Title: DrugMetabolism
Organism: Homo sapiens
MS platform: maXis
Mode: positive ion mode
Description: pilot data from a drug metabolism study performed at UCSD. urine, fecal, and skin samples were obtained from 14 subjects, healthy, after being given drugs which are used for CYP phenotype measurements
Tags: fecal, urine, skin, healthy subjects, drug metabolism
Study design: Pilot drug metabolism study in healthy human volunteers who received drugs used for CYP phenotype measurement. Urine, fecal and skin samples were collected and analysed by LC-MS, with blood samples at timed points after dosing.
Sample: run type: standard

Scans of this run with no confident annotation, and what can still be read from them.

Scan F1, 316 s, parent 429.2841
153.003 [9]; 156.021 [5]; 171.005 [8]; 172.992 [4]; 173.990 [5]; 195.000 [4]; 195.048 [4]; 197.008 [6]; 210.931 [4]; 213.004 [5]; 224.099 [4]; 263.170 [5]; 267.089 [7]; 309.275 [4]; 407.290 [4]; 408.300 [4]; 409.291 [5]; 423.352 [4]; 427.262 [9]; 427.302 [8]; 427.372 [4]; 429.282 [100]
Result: Tentative composition C23H41O7+. This scan alone may not settle the call.

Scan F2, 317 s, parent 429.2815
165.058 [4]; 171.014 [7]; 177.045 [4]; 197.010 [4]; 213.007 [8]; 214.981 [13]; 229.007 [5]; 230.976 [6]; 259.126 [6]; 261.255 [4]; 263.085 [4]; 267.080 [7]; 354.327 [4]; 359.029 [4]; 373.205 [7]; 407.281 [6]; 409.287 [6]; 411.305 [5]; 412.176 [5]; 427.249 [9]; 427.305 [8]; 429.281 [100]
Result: Tentative composition C23H41O7+. This scan alone may not settle the call.

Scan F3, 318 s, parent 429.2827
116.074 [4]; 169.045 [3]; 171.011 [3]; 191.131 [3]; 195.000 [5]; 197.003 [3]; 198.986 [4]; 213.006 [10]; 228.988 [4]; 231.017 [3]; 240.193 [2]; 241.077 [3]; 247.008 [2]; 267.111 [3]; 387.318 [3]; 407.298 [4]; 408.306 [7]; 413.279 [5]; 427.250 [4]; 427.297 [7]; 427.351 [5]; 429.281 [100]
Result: Tentative composition C23H41O7+. This scan alone may not settle the call.

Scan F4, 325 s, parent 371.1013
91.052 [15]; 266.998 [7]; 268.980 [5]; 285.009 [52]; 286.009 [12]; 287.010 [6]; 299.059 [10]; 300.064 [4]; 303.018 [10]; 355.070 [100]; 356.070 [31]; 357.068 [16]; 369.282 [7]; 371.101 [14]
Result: Reads as siloxane background ion. Estimated probability 0.95.

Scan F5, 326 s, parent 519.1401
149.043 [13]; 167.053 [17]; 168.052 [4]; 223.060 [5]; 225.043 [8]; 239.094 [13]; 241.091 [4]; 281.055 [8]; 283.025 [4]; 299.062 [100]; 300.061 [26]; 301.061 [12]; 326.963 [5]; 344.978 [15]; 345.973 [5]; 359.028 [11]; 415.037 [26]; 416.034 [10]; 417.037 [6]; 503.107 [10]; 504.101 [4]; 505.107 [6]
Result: Reads as siloxane background ion. Estimated probability 0.95.

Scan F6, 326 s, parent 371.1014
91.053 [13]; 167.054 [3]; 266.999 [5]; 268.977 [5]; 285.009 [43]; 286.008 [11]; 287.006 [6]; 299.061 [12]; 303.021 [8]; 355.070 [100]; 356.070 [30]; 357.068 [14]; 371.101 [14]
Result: Reads as siloxane background ion. Estimated probability 0.95.

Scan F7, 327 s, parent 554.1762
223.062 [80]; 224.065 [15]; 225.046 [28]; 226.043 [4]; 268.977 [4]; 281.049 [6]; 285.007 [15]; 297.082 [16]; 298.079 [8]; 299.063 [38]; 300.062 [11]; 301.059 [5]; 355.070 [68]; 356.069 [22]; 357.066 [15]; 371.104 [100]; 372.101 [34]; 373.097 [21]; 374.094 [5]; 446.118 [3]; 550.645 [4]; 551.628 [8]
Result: Reads as siloxane background ion. Estimated probability 0.95.

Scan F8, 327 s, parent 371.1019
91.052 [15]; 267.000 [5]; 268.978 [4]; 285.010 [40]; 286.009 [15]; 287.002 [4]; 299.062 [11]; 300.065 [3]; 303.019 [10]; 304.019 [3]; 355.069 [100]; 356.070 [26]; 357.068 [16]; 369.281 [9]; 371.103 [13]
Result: Reads as siloxane background ion. Estimated probability 0.95.

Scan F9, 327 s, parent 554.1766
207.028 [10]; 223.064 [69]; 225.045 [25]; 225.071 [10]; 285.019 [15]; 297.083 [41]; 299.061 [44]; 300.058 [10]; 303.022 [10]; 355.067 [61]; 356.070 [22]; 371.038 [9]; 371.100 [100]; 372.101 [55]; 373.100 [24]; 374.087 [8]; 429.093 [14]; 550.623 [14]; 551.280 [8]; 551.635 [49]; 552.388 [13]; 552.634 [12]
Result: Reads as siloxane background ion. Estimated probability 0.95.

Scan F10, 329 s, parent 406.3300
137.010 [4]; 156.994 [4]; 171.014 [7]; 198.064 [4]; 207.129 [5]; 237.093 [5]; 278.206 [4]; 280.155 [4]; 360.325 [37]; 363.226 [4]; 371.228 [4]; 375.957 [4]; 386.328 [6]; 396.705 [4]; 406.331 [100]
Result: Tentative composition C25H44NO3+. This scan alone may not settle the call.

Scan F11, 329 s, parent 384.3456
111.112 [4]; 113.125 [4]; 114.083 [4]; 135.114 [4]; 149.996 [4]; 191.174 [5]; 212.203 [9]; 225.039 [4]; 226.224 [5]; 240.234 [4]; 254.244 [7] (C16H32NO+); 303.307 [4]; 321.318 [21]; 322.316 [6]; 336.012 [4]; 338.259 [4]; 338.339 [100] (C22H44NO+ (loss of CH2O2)); 338.381 [5]; 339.311 [6]; 339.342 [24]; 352.324 [4]; 382.329 [8]
Result: Tentative composition C23H46NO3+. Estimated probability 0.72.

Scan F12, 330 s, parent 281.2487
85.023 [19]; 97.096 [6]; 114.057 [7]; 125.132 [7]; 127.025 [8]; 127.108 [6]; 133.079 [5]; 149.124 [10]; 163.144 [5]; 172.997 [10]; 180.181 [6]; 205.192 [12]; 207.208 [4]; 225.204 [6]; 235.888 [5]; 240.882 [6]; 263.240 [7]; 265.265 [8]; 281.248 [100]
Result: The ion is C18H33O2+. This scan alone may not settle the call.

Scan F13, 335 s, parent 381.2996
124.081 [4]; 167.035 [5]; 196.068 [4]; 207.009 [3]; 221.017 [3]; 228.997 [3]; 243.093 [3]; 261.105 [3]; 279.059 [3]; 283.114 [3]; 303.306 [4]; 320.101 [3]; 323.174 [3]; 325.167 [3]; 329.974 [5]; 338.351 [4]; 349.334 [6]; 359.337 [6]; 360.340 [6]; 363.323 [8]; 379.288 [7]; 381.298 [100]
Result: The ion is C21H42NaO4+. Another ion of the same compound would help confirm this.

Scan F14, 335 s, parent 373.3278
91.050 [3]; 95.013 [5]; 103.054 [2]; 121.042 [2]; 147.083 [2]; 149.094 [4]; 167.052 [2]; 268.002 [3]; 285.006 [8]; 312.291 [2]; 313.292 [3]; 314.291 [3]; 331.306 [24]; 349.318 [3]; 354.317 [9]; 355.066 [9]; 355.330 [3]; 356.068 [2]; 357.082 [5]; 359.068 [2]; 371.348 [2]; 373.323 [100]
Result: By mass alone: 103.054 C8H7+, 95.013 C5H3O2+.

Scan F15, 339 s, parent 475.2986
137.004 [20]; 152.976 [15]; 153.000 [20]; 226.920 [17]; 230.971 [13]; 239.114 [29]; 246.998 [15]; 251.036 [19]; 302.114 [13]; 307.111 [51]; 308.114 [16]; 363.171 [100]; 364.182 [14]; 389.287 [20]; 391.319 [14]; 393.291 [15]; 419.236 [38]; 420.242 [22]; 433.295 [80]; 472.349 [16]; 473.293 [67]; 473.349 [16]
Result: The ion is C28H44O4P+. This scan alone may not settle the call.

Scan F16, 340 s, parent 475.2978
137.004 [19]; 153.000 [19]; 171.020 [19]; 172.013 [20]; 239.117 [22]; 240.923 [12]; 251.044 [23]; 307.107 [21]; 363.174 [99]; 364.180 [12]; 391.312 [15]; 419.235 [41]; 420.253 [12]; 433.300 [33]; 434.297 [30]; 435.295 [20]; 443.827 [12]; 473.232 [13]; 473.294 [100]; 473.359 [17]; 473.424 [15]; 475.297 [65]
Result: The ion is C28H44O4P+. This scan alone may not settle the call.

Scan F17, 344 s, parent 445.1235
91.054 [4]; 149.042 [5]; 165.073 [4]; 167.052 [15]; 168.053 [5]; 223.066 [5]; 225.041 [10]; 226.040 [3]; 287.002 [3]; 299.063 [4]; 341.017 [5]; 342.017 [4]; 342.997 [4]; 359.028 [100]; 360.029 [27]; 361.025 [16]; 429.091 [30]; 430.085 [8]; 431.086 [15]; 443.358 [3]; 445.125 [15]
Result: Reads as siloxane background ion. Estimated probability 0.95.

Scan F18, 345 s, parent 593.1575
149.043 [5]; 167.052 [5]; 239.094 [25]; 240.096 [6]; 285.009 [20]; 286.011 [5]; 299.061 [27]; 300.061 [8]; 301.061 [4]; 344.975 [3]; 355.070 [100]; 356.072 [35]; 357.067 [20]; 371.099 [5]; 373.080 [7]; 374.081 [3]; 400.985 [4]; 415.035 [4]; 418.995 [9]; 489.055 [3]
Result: Reads as siloxane background ion. Estimated probability 0.95.

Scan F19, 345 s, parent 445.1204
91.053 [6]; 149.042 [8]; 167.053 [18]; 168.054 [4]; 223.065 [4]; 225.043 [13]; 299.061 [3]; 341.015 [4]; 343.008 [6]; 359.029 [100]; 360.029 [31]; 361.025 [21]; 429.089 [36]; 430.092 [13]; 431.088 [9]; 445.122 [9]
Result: Reads as siloxane background ion. Estimated probability 0.95.

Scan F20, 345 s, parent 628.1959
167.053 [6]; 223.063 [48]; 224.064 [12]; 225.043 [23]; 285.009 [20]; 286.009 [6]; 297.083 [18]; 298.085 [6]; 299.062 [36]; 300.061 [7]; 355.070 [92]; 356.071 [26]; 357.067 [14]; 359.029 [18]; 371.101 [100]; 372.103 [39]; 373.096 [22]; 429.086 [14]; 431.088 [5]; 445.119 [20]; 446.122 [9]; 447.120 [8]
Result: Reads as siloxane background ion. Estimated probability 0.95.

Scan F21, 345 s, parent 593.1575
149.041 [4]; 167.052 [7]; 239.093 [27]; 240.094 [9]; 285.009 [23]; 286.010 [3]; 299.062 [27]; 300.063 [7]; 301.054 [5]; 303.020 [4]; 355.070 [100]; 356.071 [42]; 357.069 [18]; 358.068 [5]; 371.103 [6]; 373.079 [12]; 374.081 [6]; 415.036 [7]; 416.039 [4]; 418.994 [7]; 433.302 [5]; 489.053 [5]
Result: Reads as siloxane background ion. Estimated probability 0.95.

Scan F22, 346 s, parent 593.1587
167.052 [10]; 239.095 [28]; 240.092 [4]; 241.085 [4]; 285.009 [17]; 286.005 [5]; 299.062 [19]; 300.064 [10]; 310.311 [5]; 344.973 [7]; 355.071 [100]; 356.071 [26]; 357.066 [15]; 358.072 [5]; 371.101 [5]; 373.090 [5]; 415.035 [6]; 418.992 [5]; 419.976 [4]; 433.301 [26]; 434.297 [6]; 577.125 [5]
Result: Reads as siloxane background ion. This scan alone may not settle the call. Estimated probability 0.93.
